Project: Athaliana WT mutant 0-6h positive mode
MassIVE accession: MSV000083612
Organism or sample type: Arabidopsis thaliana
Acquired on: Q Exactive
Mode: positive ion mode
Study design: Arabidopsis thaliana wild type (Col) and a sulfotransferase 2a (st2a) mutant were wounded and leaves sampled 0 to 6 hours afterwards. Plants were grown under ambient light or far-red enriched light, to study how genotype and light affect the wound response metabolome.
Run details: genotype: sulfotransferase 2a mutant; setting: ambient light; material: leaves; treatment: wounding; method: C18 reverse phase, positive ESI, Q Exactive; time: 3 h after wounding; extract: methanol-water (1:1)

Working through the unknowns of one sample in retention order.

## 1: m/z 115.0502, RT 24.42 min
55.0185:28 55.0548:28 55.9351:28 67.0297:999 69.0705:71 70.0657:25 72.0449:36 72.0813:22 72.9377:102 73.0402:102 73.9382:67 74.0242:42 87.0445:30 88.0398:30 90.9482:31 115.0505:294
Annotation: Best ion formula, uncertain: C4H7N2O2+. (p = 0.66).
Assigned peaks: m/z 67.0297 C3H3N2+ (loss of CH4O2); m/z 73.0402 C2H5N2O+ (loss of C2H2O); m/z 74.0242 C2H4NO2+ (loss of C2H3N); m/z 115.0505 C4H7N2O2+ (precursor)

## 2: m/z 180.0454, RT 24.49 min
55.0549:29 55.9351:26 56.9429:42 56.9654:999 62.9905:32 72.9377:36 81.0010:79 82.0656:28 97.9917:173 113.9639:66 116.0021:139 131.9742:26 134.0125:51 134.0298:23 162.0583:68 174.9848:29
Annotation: Likely calcium adduct ion: CaC8H12O2+. (p = 0.54)

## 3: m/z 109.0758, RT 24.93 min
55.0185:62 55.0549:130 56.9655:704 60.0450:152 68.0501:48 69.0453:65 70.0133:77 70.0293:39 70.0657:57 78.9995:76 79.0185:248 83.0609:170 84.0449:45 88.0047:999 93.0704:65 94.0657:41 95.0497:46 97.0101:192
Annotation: Best ion formula, uncertain: C6H9N2+. Much of the strong signal is not assigned to this ion.
